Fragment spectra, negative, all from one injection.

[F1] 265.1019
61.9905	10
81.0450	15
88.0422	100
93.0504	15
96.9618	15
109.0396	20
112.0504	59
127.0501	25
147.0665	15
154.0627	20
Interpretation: Small ions: 112.0504 C4H6N3O-. It comes off at 335 s.

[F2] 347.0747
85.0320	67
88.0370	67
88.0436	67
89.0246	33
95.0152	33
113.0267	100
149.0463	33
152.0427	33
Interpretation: Composition C11H20ClO10-; not identified further. This ion alone may not settle the call. Much of the strong signal is not assigned to this ion. It comes off at 335 s.

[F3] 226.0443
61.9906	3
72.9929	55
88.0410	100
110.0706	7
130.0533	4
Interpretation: Tentative composition C6H7F3N3O3-. This ion alone may not settle the call. It comes off at 334 s.
Peak assignments: 88.0410 C3H6NO2- | 72.9929 C2HO3-

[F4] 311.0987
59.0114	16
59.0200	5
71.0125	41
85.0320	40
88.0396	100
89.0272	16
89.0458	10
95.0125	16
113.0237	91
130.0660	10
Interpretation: Composition C11H19O10-; not identified further. Much of the strong signal is not assigned to this ion. It comes off at 335 s.

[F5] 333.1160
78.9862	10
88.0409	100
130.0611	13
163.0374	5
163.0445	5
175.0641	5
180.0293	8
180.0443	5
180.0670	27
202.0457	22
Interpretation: Small ions: 88.0409 C3H6NO2-. Ranked ion formulas (unconfirmed): C12H22N4O3PS- (score 0.14, explains 97%). It comes off at 338 s.

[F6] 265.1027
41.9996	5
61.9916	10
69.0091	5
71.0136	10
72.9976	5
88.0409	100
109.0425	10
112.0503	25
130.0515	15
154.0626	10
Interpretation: Small ions: 112.0503 C4H6N3O-, 88.0409 C3H6NO2-, 71.0136 C3H3O2-, 69.0091 C2HN2O-. It comes off at 338 s.

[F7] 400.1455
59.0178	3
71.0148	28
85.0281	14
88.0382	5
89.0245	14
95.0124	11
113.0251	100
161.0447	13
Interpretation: Small ions: 113.0251 C5H5O3-, 89.0245 C3H5O3-, 71.0148 C3H3O2-. It comes off at 337 s.

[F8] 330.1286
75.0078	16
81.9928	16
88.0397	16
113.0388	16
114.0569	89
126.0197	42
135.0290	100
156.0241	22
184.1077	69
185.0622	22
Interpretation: Small ions: 126.0197 C5H4NO3-, 114.0569 C5H8NO2-, 88.0397 C3H6NO2-, 75.0078 C2H3O3-. It comes off at 334 s.

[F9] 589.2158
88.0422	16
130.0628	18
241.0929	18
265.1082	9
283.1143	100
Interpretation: Ranked ion formulas (unconfirmed): C27H33N4O11- (score 0.09, explains 86%). It comes off at 335 s.

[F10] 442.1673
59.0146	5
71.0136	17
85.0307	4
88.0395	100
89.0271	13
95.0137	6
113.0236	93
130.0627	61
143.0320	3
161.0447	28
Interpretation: Ranked ion formulas (unconfirmed): C27H24NO5- (score 0.59, explains 95%); C15H28N3O12- (score 0.32, explains 100%). Top candidate: [M-H]- of C27H25NO5. Assuming C27H24NO5-: peaks explained: 161.0447 C6H9O5-, 113.0236 C5H5O3-, 95.0137 C5H3O2-, 88.0395 C3H6NO2-, 85.0307 C4H5O2-, 71.0136 C3H3O2-, 59.0146 C2H3O2-. It comes off at 337 s.

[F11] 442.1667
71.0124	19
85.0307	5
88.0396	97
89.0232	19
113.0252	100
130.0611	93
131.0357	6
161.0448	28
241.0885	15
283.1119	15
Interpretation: Small ions: 113.0252 C5H5O3-, 89.0232 C3H5O3-, 88.0396 C3H6NO2-, 85.0307 C4H5O2-, 71.0124 C3H3O2-. Ranked ion formulas (unconfirmed): C15H28N3O12- (score 0.22, explains 91%). It comes off at 338 s.

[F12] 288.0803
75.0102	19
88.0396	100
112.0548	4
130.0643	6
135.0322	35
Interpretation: Small ions: 88.0396 C3H6NO2-, 75.0102 C2H3O3-. It comes off at 339 s.

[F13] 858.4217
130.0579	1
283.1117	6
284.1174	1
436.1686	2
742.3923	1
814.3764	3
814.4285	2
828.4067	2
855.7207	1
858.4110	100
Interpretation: Neutral losses: CH2O to 828.4067, CO2 to 814.4285. It comes off at 337 s.

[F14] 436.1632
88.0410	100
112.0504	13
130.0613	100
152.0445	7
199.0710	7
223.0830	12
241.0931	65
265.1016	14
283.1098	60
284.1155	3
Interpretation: Small ions: 112.0504 C4H6N3O-, 88.0410 C3H6NO2-. Ranked ion formulas (unconfirmed): C22H22N5O5- (score 0.20, explains 96%). It comes off at 335 s.

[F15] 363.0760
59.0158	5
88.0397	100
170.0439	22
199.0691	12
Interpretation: Small ions: 88.0397 C3H6NO2-. Ranked ion formulas (unconfirmed): C15H15N4O5S- (score 0.24, explains 91%). It comes off at 332 s.

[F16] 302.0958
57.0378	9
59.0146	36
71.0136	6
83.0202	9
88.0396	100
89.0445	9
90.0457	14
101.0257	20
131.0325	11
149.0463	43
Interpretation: Small ions: 88.0396 C3H6NO2-, 71.0136 C3H3O2-, 59.0146 C2H3O2-. It comes off at 336 s.

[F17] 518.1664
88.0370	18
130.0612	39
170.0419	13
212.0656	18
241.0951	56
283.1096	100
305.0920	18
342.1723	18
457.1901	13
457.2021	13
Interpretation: No annotation. It comes off at 336 s.

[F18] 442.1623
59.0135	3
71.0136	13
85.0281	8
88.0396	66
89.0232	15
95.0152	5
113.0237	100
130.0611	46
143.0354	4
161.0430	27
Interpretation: Small ions: 89.0232 C3H5O3-, 88.0396 C3H6NO2-, 71.0136 C3H3O2-. Ranked ion formulas (unconfirmed): C22H24N3O7- (score 0.46, explains 100%). It comes off at 333 s.

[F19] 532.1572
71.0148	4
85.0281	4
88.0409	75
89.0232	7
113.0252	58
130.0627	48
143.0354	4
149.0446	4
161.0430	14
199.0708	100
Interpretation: Small ions: 113.0252 C5H5O3-, 89.0232 C3H5O3-, 88.0409 C3H6NO2-. It comes off at 333 s.

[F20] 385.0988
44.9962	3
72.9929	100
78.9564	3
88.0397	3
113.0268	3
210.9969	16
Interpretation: Small ions: 72.9929 C2HO3-. Ranked ion formulas (unconfirmed): C18H17N4O4S- (score 0.20, explains 87%). It comes off at 335 s.

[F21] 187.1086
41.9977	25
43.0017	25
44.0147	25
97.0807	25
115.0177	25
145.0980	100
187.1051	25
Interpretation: [M-H]- of C8H16N2O3; best candidate, uncertain: N-alpha-acetyllysine, CC(=O)NC(CCCCN)C(=O)O. It comes off at 337 s.
Peak assignments: 145.0980 C6H13N2O2- (loss of C2H2O) | 44.0147 CH2NO- | 41.9977 CNO-
Candidates for C8H16N2O3 [M-H]-, with the chance of each: 66% N-alpha-acetyllysine, CC(=O)NC(CCCCN)C(=O)O | 34% not listed

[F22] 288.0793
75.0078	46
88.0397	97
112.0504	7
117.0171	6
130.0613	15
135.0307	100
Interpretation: Small ions: 112.0504 C4H6N3O-, 88.0397 C3H6NO2-, 75.0078 C2H3O3-. It comes off at 334 s.

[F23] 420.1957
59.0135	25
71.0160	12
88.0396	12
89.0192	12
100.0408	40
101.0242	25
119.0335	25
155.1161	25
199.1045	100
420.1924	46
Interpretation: Tentative composition C17H30N3O9-. It comes off at 339 s.

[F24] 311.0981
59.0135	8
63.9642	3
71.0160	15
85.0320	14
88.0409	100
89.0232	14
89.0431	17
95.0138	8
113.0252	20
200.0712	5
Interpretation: Composition C11H19O10-; not identified further. Much of the strong signal is not assigned to this ion. It comes off at 333 s.

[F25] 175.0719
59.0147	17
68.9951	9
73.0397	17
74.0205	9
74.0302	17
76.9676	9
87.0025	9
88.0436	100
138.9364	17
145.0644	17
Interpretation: Small ions: 73.0397 C2H5N2O-, 59.0147 C2H3O2-. It comes off at 339 s.

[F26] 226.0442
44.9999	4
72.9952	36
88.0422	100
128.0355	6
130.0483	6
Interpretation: Tentative composition C6H7F3N3O3-. This ion alone may not settle the call. It comes off at 338 s.

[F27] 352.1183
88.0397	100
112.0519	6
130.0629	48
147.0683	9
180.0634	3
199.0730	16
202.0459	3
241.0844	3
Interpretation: Small ions: 88.0397 C3H6NO2-. Ranked ion formulas (unconfirmed): C12H22N3O7S- (score 0.19, explains 90%). It comes off at 334 s.

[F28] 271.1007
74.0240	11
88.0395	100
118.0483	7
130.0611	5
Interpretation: Small ions: 88.0395 C3H6NO2-, 74.0240 C2H4NO2-. It comes off at 337 s.

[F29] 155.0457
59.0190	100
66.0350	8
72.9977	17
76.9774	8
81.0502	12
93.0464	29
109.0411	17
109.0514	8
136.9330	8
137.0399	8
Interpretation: Neutral losses: CH2O2 to 109.0411. Small ions: 66.0350 C4H4N-. It comes off at 334 s.

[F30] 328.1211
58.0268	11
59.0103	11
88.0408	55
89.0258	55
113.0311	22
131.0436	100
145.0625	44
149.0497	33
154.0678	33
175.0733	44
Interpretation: Small ions: 88.0408 C3H6NO2-. It comes off at 337 s.

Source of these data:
Organism or sample type: Homo sapiens
Mass spectrometer: ABI Sciex 6600 TripleTOF
This injection: strain: PLC/PRF/5 (PLC) hepatocellular carcinoma cell line; genotype: wild type; material: Cultured cells; chromatography: HILIC; ACQUITY UPLC BEH Amide (100 x 2.1mm,1.7um)
Title: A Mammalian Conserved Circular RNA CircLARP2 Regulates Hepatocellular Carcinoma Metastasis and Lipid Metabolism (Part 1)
